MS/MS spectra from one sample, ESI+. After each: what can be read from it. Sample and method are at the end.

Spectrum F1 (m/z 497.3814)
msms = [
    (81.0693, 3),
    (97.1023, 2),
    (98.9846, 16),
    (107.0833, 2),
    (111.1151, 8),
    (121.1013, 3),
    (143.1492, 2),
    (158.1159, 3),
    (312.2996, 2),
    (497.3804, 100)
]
Low-mass fragments fit 121.1013 C9H13+, 81.0693 C6H9+. No confident formula. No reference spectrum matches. RT = 447 s

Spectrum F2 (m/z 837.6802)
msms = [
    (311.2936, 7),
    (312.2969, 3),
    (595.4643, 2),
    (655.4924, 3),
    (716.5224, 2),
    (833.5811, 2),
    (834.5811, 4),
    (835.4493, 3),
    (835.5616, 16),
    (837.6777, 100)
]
No confident formula. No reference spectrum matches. RT = 447 s

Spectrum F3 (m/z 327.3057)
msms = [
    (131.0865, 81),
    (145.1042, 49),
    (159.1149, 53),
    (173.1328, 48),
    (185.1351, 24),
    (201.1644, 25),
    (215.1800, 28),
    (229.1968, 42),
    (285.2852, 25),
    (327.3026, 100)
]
Ion formula probably C24H39+. A better scan would help confirm this. RT = 449 s

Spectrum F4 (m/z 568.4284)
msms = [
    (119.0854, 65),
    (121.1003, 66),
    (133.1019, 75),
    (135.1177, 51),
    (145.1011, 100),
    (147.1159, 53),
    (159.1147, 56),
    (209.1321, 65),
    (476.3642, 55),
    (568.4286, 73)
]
Low-mass fragments fit 147.1159 C11H15+, 145.1011 C11H13+, 135.1177 C10H15+, 133.1019 C10H13+, 121.1003 C9H13+, 119.0854 C9H11+. No confident formula. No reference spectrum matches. RT = 456 s

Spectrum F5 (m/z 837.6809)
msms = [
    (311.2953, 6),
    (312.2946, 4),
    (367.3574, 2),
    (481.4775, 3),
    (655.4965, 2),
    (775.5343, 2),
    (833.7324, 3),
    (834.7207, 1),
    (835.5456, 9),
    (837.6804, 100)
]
No confident formula. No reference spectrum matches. RT = 458 s

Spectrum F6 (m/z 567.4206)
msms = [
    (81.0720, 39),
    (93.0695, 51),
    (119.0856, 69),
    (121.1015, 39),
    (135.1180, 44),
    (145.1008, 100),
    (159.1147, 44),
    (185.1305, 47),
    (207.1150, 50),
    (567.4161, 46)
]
Ion formula C40H55O2+; adduct and structure open. A better scan would help confirm this. RT = 461 s

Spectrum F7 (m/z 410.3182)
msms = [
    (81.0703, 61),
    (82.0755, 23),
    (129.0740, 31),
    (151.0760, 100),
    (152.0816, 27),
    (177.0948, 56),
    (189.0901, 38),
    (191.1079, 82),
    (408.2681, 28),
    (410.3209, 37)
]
Low-mass fragments fit 151.0760 C9H11O2+, 81.0703 C6H9+. No confident formula. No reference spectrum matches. RT = 462 s

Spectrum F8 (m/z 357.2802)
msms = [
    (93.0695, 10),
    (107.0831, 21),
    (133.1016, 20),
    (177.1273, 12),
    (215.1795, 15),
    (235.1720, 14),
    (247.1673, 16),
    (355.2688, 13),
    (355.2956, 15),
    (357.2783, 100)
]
Ion formula C24H37O2+; adduct and structure open. A better scan would help confirm this. RT = 464 s

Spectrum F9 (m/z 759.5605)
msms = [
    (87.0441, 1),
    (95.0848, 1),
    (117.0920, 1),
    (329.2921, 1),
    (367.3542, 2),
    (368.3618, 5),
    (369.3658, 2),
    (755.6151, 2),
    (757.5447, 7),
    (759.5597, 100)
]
Ion formula probably C40H80NaO11+. This ion alone may not settle the call. RT = 465 s

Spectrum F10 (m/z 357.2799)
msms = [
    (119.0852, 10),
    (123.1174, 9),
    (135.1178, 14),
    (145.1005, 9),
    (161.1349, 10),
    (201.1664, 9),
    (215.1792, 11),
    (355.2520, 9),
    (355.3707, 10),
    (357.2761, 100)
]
Ion formula C24H37O2+; adduct and structure open. RT = 466 s

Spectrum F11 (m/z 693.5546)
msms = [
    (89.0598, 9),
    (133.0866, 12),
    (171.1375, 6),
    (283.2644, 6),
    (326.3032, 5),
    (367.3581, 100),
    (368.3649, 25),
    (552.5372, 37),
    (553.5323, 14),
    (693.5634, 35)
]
[M+H]+ of C38H76O10; a weak lead is CCCCCCCCCCCCCCCCCCCCCC(=O)OCCOCCOCCOCCOCCOCCOCCOCCO or something close to it. Estimated probability 0.63. RT = 466 s.
Ranked candidates for C38H76O10 [M+H]+: CCCCCCCCCCCCCCCCCCCCCC(=O)OCCOCCOCCOCCOCCOCCOCCOCCO: 63%; none of these: 37%
Peaks: 367.3581 = C24H47O2+; 283.2644 = C18H35O2+; 171.1375 = C10H19O2+

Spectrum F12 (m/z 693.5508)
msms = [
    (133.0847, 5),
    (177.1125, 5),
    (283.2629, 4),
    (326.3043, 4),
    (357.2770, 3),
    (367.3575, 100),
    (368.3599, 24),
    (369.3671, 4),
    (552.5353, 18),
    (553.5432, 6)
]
[M+H]+ of C38H76O10; a weak lead is CCCCCCCCCCCCCCCCCCCCCC(=O)OCCOCCOCCOCCOCCOCCOCCOCCO or something close to it. Estimated probability 0.64. RT = 467 s.
Ranked candidates for C38H76O10 [M+H]+: CCCCCCCCCCCCCCCCCCCCCC(=O)OCCOCCOCCOCCOCCOCCOCCOCCO: 64%; none of these: 36%
Peaks: 367.3575 = C24H47O2+

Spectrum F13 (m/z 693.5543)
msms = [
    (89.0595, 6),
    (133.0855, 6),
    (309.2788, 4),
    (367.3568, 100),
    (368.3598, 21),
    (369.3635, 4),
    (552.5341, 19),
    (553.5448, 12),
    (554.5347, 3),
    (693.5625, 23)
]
[M+H]+ of C38H76O10; a weak lead is CCCCCCCCCCCCCCCCCCCCCC(=O)OCCOCCOCCOCCOCCOCCOCCOCCO or something close to it. Estimated probability 0.64. RT = 469 s.
Ranked candidates for C38H76O10 [M+H]+: CCCCCCCCCCCCCCCCCCCCCC(=O)OCCOCCOCCOCCOCCOCCOCCOCCO: 64%; none of these: 36%
Peaks: 367.3568 = C24H47O2+

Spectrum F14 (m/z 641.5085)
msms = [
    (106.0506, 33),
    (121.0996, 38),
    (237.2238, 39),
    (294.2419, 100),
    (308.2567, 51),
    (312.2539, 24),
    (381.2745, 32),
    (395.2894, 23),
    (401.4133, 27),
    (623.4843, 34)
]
Ion C36H69N2O7+, likely [M+H]+ of C36H68N2O7; structure open. RT = 470 s

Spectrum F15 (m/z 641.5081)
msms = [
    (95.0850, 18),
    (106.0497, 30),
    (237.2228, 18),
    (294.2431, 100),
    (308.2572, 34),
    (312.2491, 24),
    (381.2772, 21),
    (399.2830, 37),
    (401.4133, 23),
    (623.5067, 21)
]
Ion C36H69N2O7+, likely [M+H]+ of C36H68N2O7; structure open. Estimated probability 0.74. RT = 471 s.
Ranked candidates for C36H68N2O7 [M+H]+: CC(C)CCCCCCCCCCCC(=O)OC(CCCCCCCCCCC(C)C)CC(=O)NCC(=O)NC(CO)C(=O)O: 30%; Topostin D (D640), CCCCCCCCCCCCCC(CC(=O)NCC(=O)NC(CO)C(=O)O)OC(=O)CCCCCCCCCCCC(C)C: 14%; NAGlySer 15:0/16:0, CCCCCCCCCCCCCCC(=O)OC(CCCCCCCC)CCCCCCC(=O)NCC(=O)NC(CO)C(=O)O: 8%; none of these: 48%
Peaks: 401.4133 = C29H53+; 399.2830 = C21H39N2O5+; 308.2572 = C19H34NO2+; 294.2431 = C18H32NO2+; 106.0497 = C3H8NO3+; 95.0850 = C7H11+

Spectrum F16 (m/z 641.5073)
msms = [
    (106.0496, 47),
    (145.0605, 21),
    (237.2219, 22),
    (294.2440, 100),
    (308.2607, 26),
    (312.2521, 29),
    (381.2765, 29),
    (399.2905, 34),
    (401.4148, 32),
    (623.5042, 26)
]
Ion C36H69N2O7+, likely [M+H]+ of C36H68N2O7; structure open. Likely class: Carboxylic acids and derivatives. Estimated probability 0.95. RT = 471 s.
Ranked candidates for C36H68N2O7 [M+H]+: CC(C)CCCCCCCCCCCC(=O)OC(CCCCCCCCCCC(C)C)CC(=O)NCC(=O)NC(CO)C(=O)O: 13%; NAGlySer 15:0/16:0, CCCCCCCCCCCCCCC(=O)OC(CCCCCCCC)CCCCCCC(=O)NCC(=O)NC(CO)C(=O)O: 11%; Topostin D (D640), CCCCCCCCCCCCCC(CC(=O)NCC(=O)NC(CO)C(=O)O)OC(=O)CCCCCCCCCCCC(C)C: 9%; none of these: 67%
Peaks: 401.4148 = C29H53+; 381.2765 = C21H37N2O4+; 312.2521 = C18H34NO3+; 294.2440 = C18H32NO2+; 237.2219 = C16H29O+; 145.0605 = C5H9N2O3+; 106.0496 = C3H8NO3+

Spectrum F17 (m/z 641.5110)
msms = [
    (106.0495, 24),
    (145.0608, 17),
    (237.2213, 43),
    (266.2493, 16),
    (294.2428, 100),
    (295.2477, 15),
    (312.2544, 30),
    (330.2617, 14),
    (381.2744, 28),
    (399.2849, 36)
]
Ion C36H69N2O7+, likely [M+H]+ of C36H68N2O7; structure open. Estimated probability 0.98. RT = 475 s.
Ranked candidates for C36H68N2O7 [M+H]+: Topostin D (D640), CCCCCCCCCCCCCC(CC(=O)NCC(=O)NC(CO)C(=O)O)OC(=O)CCCCCCCCCCCC(C)C: 14%; CC(C)CCCCCCCCCCCC(=O)OC(CCCCCCCCCCC(C)C)CC(=O)NCC(=O)NC(CO)C(=O)O: 14%; NAGlySer 15:0/16:0, CCCCCCCCCCCCCCC(=O)OC(CCCCCCCC)CCCCCCC(=O)NCC(=O)NC(CO)C(=O)O: 4%; none of these: 68%
Peaks: 399.2849 = C21H39N2O5+; 381.2744 = C21H37N2O4+; 330.2617 = C18H36NO4+; 312.2544 = C18H34NO3+; 294.2428 = C18H32NO2+; 266.2493 = C17H32NO+; 237.2213 = C16H29O+; 145.0608 = C5H9N2O3+; 106.0495 = C3H8NO3+

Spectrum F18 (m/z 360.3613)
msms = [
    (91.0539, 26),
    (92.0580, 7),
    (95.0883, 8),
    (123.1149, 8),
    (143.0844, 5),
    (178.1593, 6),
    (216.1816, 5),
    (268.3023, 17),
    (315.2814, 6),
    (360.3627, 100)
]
Likely Cetalkonium, CCCCCCCCCCCCCCCC[N+](C)(C)Cc1ccccc1 or a close isomer (C25H46N, [M]+). RT = 476 s

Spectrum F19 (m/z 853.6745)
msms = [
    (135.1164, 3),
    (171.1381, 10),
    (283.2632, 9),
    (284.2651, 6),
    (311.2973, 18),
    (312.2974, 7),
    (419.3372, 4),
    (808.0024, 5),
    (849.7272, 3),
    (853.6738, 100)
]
Ion formula C48H94NaO10+; adduct and structure open. This ion alone may not settle the call. RT = 476 s

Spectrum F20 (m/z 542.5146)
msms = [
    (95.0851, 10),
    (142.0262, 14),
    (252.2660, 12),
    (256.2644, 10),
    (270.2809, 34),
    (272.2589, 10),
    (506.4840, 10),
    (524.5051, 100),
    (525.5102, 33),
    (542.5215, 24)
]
A weak lead: Cer 33:0;O3, C33H67NO4, [M+H]+. A better scan would help confirm this. Estimated probability 0.69. RT = 477 s.
Peaks: 524.5051 = C33H66NO3+ (loss of H2O); 272.2589 = C16H34NO2+; 256.2644 = C16H34NO+; 95.0851 = C7H11+

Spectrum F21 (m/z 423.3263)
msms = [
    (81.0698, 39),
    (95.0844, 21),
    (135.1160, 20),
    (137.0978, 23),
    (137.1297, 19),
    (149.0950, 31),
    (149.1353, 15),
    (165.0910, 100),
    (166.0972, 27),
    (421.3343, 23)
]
Ion formula probably C29H43O2+. Estimated probability 0.86. RT = 478 s.
Ranked candidates: Vatiquinone, CC(C)=CCCC(C)=CCCC(C)=CCCC(C)(O)CCC1=C(C)C(=O)C(C)=C(C)C1=O as [M+H-H2O]+: 30%; CC(C)=CCCC(C)=CC=CC(C)=CCCC1(C)CCc2c(C)c(O)c(C)c(C)c2O1 as [M+H]+: 6%; none of these: 64%
Peaks: 165.0910 = C10H13O2+; 149.0950 = C10H13O+; 135.1160 = C10H15+; 95.0844 = C7H11+; 81.0698 = C6H9+

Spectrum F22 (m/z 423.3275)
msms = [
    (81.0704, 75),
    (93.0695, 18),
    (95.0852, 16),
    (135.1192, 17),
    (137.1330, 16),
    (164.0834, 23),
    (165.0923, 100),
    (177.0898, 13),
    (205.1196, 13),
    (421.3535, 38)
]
Ion formula probably C29H43O2+. RT = 479 s

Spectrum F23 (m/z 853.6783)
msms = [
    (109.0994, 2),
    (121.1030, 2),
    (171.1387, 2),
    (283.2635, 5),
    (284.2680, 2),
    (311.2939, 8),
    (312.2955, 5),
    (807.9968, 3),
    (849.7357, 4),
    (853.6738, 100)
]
Ion formula probably C48H94NaO10+. This ion alone may not settle the call. RT = 479 s

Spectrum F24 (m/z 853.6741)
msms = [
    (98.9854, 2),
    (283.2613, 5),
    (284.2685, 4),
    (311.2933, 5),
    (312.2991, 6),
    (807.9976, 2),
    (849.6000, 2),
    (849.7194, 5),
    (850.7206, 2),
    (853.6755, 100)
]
Ion formula C48H94NaO10+; adduct and structure open. This ion alone may not settle the call. RT = 480 s

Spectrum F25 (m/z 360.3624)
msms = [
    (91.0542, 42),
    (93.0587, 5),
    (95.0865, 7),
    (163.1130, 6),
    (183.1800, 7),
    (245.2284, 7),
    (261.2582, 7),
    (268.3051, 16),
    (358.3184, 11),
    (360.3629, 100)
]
Likely Cetalkonium, CCCCCCCCCCCCCCCC[N+](C)(C)Cc1ccccc1 or a close isomer (C25H46N, [M]+). RT = 481 s

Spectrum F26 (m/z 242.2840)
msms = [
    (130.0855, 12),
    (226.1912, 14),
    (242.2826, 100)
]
Ion formula probably C16H36N+. A better scan would help confirm this. RT = 481 s

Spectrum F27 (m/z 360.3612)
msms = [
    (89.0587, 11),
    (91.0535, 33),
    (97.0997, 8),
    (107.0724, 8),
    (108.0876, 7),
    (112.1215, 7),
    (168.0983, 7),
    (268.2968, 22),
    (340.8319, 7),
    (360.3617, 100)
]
Likely Cetalkonium, CCCCCCCCCCCCCCCC[N+](C)(C)Cc1ccccc1 or a close isomer (C25H46N, [M]+). RT = 482 s

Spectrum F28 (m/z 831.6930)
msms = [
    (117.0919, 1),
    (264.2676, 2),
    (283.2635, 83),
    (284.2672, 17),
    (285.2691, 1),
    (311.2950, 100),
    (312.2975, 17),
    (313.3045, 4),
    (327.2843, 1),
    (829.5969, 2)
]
Ion formula probably C48H95O10+. This ion alone may not settle the call. Estimated probability 0.89. RT = 485 s.
Peaks: 311.2950 = C20H39O2+; 283.2635 = C18H35O2+

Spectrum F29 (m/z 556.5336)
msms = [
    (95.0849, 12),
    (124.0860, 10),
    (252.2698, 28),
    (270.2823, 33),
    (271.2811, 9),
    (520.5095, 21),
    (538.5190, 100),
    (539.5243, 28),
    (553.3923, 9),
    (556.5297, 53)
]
Ion C34H70NO4+, likely [M+H]+ of C34H69NO4; structure open. Estimated probability 0.89. RT = 490 s.
Peaks: 538.5190 = C34H68NO3+ (loss of H2O); 520.5095 = C34H66NO2+ (loss of 2 H2O); 252.2698 = C17H34N+; 95.0849 = C7H11+

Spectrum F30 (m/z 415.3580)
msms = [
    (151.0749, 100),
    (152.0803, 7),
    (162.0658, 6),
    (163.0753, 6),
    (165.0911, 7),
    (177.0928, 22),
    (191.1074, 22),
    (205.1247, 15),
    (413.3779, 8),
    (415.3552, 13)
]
Ion formula probably C28H47O2+. A better scan would help confirm this. Estimated probability 0.85. RT = 490 s.
Ranked candidates for C28H46O2 [M+H]+: CC(=CCCC1(C)CCc2cc(O)c(C)c(C)c2O1)CCCC(C)CCCC(C)C: 11%; CC(C)=CCCC(C)CCCC(C)CCCC1(C)CCc2cc(O)c(C)c(C)c2O1: 11%; CC(=CCCC(C)CCCC1(C)CCc2cc(O)c(C)c(C)c2O1)CCCC(C)C: 11%; CC(=CCCC(C)CCCC1(C)CCc2c(C)c(O)cc(C)c2O1)CCCC(C)C: 6%; dehydro-gamma-tocopherol, Cc1c(O)cc2c(c1C)OC(C)(CCCC(C)CCCC(C)CCCC(C)C)C=C2: 5%; none of these: 56%
Peaks: 415.3552 = precursor; 191.1074 = C12H15O2+; 165.0911 = C10H13O2+; 163.0753 = C10H11O2+; 151.0749 = C9H11O2+

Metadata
Sample origin: Homo sapiens
Mass spectrometer: maXis
Material: feces (swab extract)
Extract: 90% ethanol
Method: RP C18 LC-MS/MS positive, maXis qTOF
Title: AMG 500 antibiotics 09222016
Tags: Fecal, American Gut, antibiotic
MassIVE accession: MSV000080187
